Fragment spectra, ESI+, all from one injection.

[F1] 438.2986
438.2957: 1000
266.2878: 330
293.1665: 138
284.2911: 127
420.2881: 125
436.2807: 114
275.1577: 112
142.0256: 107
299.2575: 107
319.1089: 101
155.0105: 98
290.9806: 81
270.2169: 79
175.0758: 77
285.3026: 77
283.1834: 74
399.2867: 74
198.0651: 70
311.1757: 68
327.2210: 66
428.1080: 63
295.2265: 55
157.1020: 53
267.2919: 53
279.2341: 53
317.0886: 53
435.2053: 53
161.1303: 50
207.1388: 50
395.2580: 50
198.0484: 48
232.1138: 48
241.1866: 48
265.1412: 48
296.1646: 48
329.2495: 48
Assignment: Tentative composition C21H45NO6P+. RT 6.1 min.

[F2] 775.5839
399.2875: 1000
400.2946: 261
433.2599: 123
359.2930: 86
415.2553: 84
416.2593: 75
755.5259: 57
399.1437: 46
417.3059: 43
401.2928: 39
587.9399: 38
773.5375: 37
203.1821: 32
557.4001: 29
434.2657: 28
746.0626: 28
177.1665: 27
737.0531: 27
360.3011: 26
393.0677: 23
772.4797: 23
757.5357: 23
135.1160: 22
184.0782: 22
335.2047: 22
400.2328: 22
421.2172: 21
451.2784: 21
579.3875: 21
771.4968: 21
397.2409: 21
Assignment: Composition C48H80NaO6+; not identified further. A better scan would help confirm this. RT 6.2 min.
Peak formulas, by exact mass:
  433.2599 = C25H37O6+

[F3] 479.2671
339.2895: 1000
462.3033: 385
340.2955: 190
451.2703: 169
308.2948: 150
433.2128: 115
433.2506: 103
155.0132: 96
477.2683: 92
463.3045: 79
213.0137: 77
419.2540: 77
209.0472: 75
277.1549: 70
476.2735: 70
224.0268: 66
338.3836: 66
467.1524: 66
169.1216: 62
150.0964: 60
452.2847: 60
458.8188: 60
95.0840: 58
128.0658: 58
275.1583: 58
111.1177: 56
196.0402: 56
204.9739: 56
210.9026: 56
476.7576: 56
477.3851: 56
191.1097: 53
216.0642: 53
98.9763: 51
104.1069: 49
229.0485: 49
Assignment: Neutral losses: CO to 451.2703. Low-mass fragments fit 111.1177 C8H15+. Formula: undetermined. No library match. RT 6.2 min.

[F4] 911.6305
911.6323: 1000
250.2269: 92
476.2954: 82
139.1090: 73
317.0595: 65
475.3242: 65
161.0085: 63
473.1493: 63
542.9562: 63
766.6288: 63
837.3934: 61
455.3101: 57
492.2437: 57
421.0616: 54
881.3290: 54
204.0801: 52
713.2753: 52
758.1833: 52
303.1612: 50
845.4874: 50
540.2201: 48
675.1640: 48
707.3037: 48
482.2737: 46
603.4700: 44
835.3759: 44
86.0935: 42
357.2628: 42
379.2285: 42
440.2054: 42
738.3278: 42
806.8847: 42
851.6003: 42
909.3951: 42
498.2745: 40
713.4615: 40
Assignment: Composition C45H92NaO16+; not identified further. Another ion of the same compound would help confirm this. RT 6.2 min.

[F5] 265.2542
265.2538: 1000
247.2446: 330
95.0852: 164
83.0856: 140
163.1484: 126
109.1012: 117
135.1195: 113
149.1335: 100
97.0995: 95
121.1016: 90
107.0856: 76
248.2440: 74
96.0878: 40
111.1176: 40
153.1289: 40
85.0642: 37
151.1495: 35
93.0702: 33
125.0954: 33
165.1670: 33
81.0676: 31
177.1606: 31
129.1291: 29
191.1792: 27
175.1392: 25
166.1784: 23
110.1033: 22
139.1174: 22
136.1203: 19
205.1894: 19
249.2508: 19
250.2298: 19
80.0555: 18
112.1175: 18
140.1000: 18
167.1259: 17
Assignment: Composition C18H33O+; not identified further. RT 6.3 min.
Peak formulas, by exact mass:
  83.0856 = C6H11+ (C12H22O lost)
  85.0642 = C5H9O+ (C13H24 lost)
  93.0702 = C7H9+ (C11H24O lost)
  95.0852 = C7H11+ (C11H22O lost)
  107.0856 = C8H11+ (C10H22O lost)
  109.1012 = C8H13+ (C10H20O lost)
  111.1176 = C8H15+ (C10H18O lost)
  121.1016 = C9H13+ (C9H20O lost)
  125.0954 = C8H13O+ (C10H20 lost)
  149.1335 = C11H17+ (C7H16O lost)
  151.1495 = C11H19+ (C7H14O lost)
  163.1484 = C12H19+ (C6H14O lost)
  191.1792 = C14H23+ (C4H10O lost)
  265.2538 = C18H33O+ precursor

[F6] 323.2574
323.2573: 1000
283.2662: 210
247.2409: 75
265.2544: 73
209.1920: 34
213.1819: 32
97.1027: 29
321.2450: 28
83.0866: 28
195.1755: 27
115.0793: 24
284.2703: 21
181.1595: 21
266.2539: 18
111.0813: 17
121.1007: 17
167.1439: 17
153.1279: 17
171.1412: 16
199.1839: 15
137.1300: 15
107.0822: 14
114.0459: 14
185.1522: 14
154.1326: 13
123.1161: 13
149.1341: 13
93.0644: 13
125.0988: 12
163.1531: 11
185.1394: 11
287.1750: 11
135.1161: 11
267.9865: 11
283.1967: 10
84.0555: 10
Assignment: Tentative composition C18H36NaO3+. RT 6.3 min.

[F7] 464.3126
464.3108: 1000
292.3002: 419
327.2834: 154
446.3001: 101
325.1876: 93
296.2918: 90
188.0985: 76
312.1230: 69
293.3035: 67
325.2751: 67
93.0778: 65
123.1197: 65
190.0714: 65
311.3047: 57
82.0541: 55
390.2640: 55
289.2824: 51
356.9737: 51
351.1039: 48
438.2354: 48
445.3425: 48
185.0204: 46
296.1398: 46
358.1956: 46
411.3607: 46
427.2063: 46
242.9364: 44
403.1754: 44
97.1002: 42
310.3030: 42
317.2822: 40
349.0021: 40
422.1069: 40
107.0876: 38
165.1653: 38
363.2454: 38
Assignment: Composition C23H47NO6P+; not identified further. A better scan would help confirm this. RT 6.4 min.

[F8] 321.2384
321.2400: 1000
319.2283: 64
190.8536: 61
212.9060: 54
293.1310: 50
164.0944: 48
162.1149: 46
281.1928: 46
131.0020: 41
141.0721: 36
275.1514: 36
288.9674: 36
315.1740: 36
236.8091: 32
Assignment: Tentative composition C18H34NaO3+. A better scan would help confirm this. RT 6.4 min.

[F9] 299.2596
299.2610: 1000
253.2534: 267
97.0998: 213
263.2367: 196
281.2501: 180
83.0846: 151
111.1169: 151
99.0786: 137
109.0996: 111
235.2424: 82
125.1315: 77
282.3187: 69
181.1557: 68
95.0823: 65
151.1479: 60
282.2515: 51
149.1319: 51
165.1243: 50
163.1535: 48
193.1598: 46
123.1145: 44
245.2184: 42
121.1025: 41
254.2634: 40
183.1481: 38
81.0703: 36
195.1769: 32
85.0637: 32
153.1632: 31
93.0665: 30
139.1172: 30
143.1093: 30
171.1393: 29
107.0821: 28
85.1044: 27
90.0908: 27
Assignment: Tentative composition C18H35O3+. A better scan would help confirm this. RT 6.4 min.

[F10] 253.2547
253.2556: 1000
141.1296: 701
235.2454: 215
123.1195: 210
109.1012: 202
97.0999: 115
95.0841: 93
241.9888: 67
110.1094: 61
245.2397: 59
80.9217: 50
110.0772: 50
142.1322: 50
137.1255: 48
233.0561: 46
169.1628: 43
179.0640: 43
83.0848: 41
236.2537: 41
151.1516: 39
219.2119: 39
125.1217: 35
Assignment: Neutral losses: H2O to 235.2454. Low-mass fragments fit 109.1012 C8H13+. Formula: undetermined. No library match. RT 6.5 min.

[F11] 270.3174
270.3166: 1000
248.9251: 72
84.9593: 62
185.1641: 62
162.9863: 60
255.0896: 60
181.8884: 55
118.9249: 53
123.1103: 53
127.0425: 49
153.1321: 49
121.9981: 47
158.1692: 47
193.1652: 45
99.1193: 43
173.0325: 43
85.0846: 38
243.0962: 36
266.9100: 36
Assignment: Composition C18H40N+; not identified further. A better scan would help confirm this. RT 6.5 min.

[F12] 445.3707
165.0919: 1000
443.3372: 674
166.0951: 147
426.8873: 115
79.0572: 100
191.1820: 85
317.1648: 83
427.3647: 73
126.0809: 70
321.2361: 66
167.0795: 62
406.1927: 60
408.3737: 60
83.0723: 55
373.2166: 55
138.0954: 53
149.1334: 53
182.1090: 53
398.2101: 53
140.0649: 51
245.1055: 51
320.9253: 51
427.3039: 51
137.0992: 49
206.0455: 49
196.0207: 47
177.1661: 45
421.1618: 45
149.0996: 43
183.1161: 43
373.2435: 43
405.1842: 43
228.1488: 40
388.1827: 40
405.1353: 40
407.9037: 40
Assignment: Composition C29H49O3+; not identified further. A better scan would help confirm this. RT 6.5 min.

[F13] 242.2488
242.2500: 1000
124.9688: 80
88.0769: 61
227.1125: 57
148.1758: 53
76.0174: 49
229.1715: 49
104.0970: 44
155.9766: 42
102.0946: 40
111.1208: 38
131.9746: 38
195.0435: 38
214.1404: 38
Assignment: Tentative composition C15H32NO+. A better scan would help confirm this. RT 6.6 min.

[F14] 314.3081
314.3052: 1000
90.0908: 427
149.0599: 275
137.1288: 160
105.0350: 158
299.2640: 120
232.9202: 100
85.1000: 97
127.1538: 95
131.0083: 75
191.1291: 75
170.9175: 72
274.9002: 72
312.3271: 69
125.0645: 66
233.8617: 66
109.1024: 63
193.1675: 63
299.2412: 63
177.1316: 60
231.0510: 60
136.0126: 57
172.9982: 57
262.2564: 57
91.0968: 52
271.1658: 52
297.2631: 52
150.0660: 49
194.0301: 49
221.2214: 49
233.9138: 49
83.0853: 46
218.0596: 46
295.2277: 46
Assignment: Tentative composition C19H40NO2+. A better scan would help confirm this. RT 6.6 min.

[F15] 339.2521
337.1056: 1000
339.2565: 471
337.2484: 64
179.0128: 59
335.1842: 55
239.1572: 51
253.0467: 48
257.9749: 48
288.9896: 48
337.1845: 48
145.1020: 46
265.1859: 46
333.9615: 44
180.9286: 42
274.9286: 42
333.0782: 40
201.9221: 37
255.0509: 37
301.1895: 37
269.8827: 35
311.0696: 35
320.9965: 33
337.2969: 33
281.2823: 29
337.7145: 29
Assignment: Tentative composition C20H35O4+. A better scan would help confirm this. Much of the strong signal is not assigned to this ion. RT 6.6 min.

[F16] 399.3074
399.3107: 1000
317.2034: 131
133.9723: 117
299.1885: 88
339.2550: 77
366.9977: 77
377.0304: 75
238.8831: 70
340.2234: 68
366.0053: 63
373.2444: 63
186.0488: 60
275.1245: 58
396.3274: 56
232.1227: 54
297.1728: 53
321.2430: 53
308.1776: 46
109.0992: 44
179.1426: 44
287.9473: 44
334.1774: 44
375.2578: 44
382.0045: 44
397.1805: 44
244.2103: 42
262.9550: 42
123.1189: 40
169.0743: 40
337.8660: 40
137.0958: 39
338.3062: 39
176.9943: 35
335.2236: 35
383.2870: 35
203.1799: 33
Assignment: Tentative composition C21H44NaO5+. Another ion of the same compound would help confirm this. RT 6.6 min.

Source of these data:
Organism or sample type: Homo sapiens
Acquired on: impact
Study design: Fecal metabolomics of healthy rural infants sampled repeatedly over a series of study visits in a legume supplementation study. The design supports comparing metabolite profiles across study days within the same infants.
Time: day 18
Extract: ethanol-water (9:1)
Method: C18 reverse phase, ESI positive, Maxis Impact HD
Clinical group: healthy
Material: feces
Study: Malawi Legume Study
